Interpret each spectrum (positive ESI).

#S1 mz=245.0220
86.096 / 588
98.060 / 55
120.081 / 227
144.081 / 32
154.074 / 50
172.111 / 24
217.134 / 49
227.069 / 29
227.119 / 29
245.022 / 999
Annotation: No formula scored well. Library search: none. It comes off at 2.7 min.

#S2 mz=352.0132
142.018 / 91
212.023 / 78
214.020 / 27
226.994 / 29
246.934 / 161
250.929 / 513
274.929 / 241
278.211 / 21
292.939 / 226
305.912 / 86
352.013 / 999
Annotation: Likely inorganic or metal-containing ion. It comes off at 2.7 min.

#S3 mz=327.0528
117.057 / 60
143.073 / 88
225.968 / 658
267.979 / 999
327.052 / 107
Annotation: Likely inorganic or metal-containing ion. It comes off at 2.7 min.

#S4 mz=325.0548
117.057 / 61
143.073 / 86
223.971 / 641 "C9H7BrNO+"
265.981 / 999 "C11H9BrNO2+ loss of C3H9N"
325.055 / 106 "precursor"
Annotation: Tentatively 5-bromohypaphorine, C[N+](C)(C)C(Cc1c[nH]c2ccc(Br)cc12)C(=O)O or a related isomer (C14H18BrN2O2, [M]+). Likely class: Carboxylic acids and derivatives. It comes off at 2.7 min.
Candidates, with the chance of each: 5-bromohypaphorine, C[N+](C)(C)C(Cc1c[nH]c2ccc(Br)cc12)C(=O)O as [M]+: 36%; 3-(6-bromo-1H-indol-3-yl)-2-(trimethylazaniumyl)propanoate, C[N+](C)(C)C(Cc1c[nH]c2cc(Br)ccc12)C(=O)[O-] as [M+H]+: 27%; something else: 37%

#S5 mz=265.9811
90.977 / 43
117.057 / 331 "C8H7N+•"
130.065 / 115 "C9H8N+"
143.073 / 206 "C10H9N+•"
187.062 / 46
195.976 / 54 "C8H7BrN+ loss of C3H2O2"
223.971 / 999 "C9H7BrNO+ loss of C2H2O"
265.981 / 417 "precursor"
Annotation: Likely formula C11H8BrNO2 ([M+H]+, ion C11H9BrNO2+). It comes off at 2.7 min.

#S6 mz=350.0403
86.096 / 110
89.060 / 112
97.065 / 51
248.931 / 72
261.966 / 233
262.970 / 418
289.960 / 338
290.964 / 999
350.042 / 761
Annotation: Likely inorganic or metal-containing ion. It comes off at 2.8 min.

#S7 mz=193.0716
79.054 / 61 "C6H7+"
81.070 / 745 "C6H9+"
83.086 / 115 "C6H11+"
87.026 / 50 "C4H7S+"
102.050 / 65
115.058 / 169 "C6H11S+ loss of C2H6OS"
129.073 / 999 "C7H13S+ loss of CH4OS"
130.081 / 145
193.071 / 286 "precursor"
Annotation: Tentative composition C8H17OS2+. It comes off at 2.8 min.

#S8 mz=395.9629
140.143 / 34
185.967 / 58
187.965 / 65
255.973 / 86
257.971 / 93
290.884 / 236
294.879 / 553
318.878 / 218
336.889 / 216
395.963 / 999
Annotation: Likely inorganic or metal-containing ion. It comes off at 2.8 min.

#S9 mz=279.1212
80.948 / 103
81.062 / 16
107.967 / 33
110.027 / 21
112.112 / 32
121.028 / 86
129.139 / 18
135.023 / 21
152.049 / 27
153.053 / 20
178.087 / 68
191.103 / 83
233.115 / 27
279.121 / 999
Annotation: Precursor loses CH2O2 to 233.115. Fragments with one fitting formula: 129.139 C7H17N2+, 112.112 C7H14N+. No formula scored well. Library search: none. It comes off at 2.8 min.

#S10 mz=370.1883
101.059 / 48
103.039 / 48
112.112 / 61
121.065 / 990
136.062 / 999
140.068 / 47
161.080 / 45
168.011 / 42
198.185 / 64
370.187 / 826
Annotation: Fragments with one fitting formula: 112.112 C7H14N+. No formula scored well. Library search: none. It comes off at 2.9 min.

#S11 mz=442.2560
86.097 / 99 "C5H12N+"
104.107 / 999 "C5H14NO+"
184.073 / 160 "C5H15NO4P+"
442.256 / 275 "precursor"
Annotation: A weak lead: LPC 11:0;O, C19H40NO8P, [M+H]+. It comes off at 3.1 min.

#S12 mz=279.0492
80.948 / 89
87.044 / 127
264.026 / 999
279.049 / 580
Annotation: Fragments with one fitting formula: 87.044 C4H7O2+. Candidate ion formulas, none certain: C13H11O7+ (56% of fragment height); C7H12N4O6P+ (60% of fragment height). If right, neutral C13H10O7, [M+H]+. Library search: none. It comes off at 3.1 min.

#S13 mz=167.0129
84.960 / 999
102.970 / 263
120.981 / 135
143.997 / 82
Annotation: Likely inorganic or metal-containing ion. It comes off at 3.1 min.

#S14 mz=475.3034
84.081 / 30 "C5H10N+"
97.076 / 50 "C5H9N2+"
114.102 / 167
115.087 / 51 "C5H11N2O+"
147.117 / 25 "C11H15+"
169.133 / 29 "C9H17N2O+"
171.149 / 30 "C9H19N2O+"
177.054 / 25
361.286 / 42
398.236 / 28
404.289 / 40
421.320 / 43
439.327 / 545 "C26H44N2NaO2+ loss of HCl"
475.304 / 999 "precursor"
Annotation: Tentative composition C26H45ClN2NaO2+. It comes off at 3.1 min.

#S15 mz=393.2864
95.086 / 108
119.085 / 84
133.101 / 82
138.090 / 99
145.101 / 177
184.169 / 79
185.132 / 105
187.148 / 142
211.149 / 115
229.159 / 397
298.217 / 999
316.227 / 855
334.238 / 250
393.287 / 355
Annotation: Candidate ion formulas, none certain: C21H37N4O3+ (100% of fragment height). If right, neutral C21H36N4O3, [M+H]+. If C21H37N4O3+: peaks explained: 334.238 C20H32NO3+, 316.227 C20H30NO2+, 298.217 C20H28NO+, 229.159 C16H21O+, 211.149 C16H19+, 187.148 C14H19+, 185.132 C14H17+, 184.169 C11H22NO+, 145.101 C11H13+, 138.090 C8H12NO+, 133.101 C10H13+, 119.085 C9H11+, 95.086 C7H11+. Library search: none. It comes off at 3.1 min.

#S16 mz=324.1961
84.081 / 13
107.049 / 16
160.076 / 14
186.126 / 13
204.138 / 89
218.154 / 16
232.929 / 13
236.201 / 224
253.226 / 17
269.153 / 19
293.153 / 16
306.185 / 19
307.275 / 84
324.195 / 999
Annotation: Likely formula C21H25NO2 ([M+H]+, ion C21H26NO2+). It comes off at 3.2 min.

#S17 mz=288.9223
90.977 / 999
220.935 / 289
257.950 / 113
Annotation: Likely inorganic or metal-containing ion. It comes off at 3.2 min.

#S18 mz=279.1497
80.948 / 122
105.070 / 459 "C8H9+ (*CCc1ccccc1)"
130.065 / 80 "C9H8N+ indolylmethyl (quinolinium)"
134.096 / 999 "C9H12N+ (*CNCCc1ccccc1)"
238.083 / 43
261.138 / 314 "C18H17N2+ loss of H2O"
264.025 / 143
279.150 / 437 "precursor"
Annotation: Likely 1-(1H-indol-3-yl)-2-(2-phenylethylamino)ethanone, O=C(CNCCc1ccccc1)c1c[nH]c2ccccc12 (C18H18N2O, [M+H]+). Likely class: Indoles and derivatives. It comes off at 3.2 min.
Candidates for C18H18N2O [M+H]+, with the chance of each: 1-(1H-indol-3-yl)-2-(2-phenylethylamino)ethanone, O=C(CNCCc1ccccc1)c1c[nH]c2ccccc12: 73%; something else: 27%

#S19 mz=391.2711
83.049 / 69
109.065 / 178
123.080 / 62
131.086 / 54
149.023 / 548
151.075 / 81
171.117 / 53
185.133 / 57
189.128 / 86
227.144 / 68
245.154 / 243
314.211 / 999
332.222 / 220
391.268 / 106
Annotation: Fragments with one fitting formula: 171.117 C13H15+, 131.086 C10H11+, 109.065 C7H9O+, 83.049 C5H7O+. Candidate ion formulas, none certain: C21H35N4O3+ (100% of fragment height). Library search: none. It comes off at 3.2 min.

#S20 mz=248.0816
107.026 / 999 "C4H8ClO+ (*CCOCCCl)"
151.052 / 476 "C6H12ClO2+ (*CCOCCOCCCl)"
231.055 / 538 "C8H17Cl2O3+ loss of NH3"
248.081 / 67 "precursor"
Annotation: Likely 1-(2-chloroethoxy)-2-[2-(2-chloroethoxy)ethoxy]ethane, ClCCOCCOCCOCCCl (C8H16Cl2O3, [M+NH4]+). Likely class: Organooxygen compounds. It comes off at 3.3 min.
Candidates for C8H16Cl2O3 [M+NH4]+, with the chance of each: 1-(2-chloroethoxy)-2-[2-(2-chloroethoxy)ethoxy]ethane, ClCCOCCOCCOCCCl: 77%; something else: 23%

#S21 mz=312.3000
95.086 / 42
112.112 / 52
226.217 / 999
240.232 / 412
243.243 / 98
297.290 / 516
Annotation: Fragments with one fitting formula: 112.112 C7H14N+. Candidate ion formulas, none certain: C18H38N3O+ (89% of fragment height). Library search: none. It comes off at 3.3 min.

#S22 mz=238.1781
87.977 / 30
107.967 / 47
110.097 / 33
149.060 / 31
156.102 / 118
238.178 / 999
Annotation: Ion formula C12H25NNaO2+; adduct and structure open. This ion alone may not settle the call. It comes off at 3.4 min.

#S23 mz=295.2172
90.977 / 185
91.054 / 74 "C7H7+"
104.107 / 14
111.091 / 13 "C6H11N2+"
117.070 / 81 "C9H9+"
134.096 / 16 "C9H12N+"
140.143 / 21 "C9H18N+"
148.112 / 180 "C10H14N+"
157.049 / 19
158.052 / 13
158.964 / 69
202.146 / 54 "C13H18N2+•"
203.154 / 25 "C13H19N2+ loss of C7H8"
295.217 / 999 "precursor"
Annotation: Ion formula C20H27N2+; adduct and structure open. It comes off at 3.4 min.

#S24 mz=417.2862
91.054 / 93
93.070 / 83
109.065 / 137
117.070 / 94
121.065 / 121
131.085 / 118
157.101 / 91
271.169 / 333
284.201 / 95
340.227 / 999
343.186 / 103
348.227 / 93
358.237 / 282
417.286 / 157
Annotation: Fragments with one fitting formula: 157.101 C12H13+, 131.085 C10H11+, 121.065 C8H9O+, 117.070 C9H9+, 109.065 C7H9O+, 93.070 C7H9+, 91.054 C7H7+. Candidate ion formulas, none certain: C23H37N4O3+ (95% of fragment height). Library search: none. It comes off at 3.4 min.

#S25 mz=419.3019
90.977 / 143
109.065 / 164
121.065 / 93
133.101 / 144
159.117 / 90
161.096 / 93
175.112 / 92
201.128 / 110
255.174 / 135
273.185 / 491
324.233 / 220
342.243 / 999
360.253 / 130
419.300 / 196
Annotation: Fragments with one fitting formula: 159.117 C12H15+, 133.101 C10H13+, 121.065 C8H9O+. Candidate ion formulas, none certain: C23H39N4O3+ (85% of fragment height). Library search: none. It comes off at 3.5 min.

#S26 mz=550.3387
111.080 / 66 "C7H11O+"
136.062 / 999 "C5H6N5+"
157.101 / 135 "C12H13+"
199.148 / 53 "C15H19+"
205.095 / 81
218.104 / 285 "C10H12N5O+"
361.255 / 62 "C26H33O+"
423.261 / 57
496.309 / 97 "C31H38N5O+ loss of 3 H2O"
514.318 / 538 "C31H40N5O2+ loss of 2 H2O"
516.333 / 532
518.350 / 84
532.327 / 287 "C31H42N5O3+ loss of H2O"
550.338 / 965 "precursor"
Annotation: Tentative composition C31H44N5O4+. It comes off at 3.6 min.

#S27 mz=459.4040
84.081 / 448 "C5H10N+"
98.096 / 231 "C6H12N+"
100.076 / 601 "C5H10NO+"
112.112 / 176 "C7H14N+"
129.139 / 178 "C7H17N2+"
140.143 / 79 "C9H18N+"
169.134 / 349 "C9H17N2O+"
171.149 / 275 "C9H19N2O+"
246.221 / 94 "C17H28N+"
314.247 / 102 "C21H32NO+"
385.322 / 224 "C25H41N2O+ loss of C3H10N2"
423.233 / 89
441.385 / 104
459.404 / 999 "precursor"
Annotation: Likely formula C28H50N4O ([M+H]+, ion C28H51N4O+). It comes off at 3.6 min.
Candidates for C28H50N4O [M+H]+, with the chance of each: CCC=CCC=CCC=CCC=CCCC1CC(=O)NCCCNCCCCNCCCN1 (in silico): 10%; O=C1CC(CCCCCCCCCc2ccccc2)NCCCNCCCCNCCCN1 (in silico): 4%; something else: 86%

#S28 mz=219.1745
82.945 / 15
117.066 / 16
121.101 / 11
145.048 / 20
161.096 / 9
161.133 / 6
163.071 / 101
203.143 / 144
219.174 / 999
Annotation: Ion formula C15H23O+; adduct and structure open. It comes off at 3.6 min.

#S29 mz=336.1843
83.086 / 57 "C6H11+"
112.112 / 66 "C7H14N+"
138.022 / 501 "C3H8NO3S+"
149.132 / 44 "C11H17+"
170.048 / 999 "C4H12NO4S+"
219.174 / 569
304.156 / 67 "C14H26NO4S+ loss of CH4O"
336.184 / 69 "precursor"
Annotation: Tentative composition C15H30NO5S+. It comes off at 3.6 min.

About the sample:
Species: Tunicata
Instrument: Q Exactive
Preparation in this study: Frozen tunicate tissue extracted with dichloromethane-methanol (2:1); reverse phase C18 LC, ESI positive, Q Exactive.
Strain: Didemnum sp 006 RSA SPN Brightorangecrust
Material: tunicate tissue
Method: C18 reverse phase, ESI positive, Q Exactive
Extract: dichloromethane-methanol (2:1)
Study: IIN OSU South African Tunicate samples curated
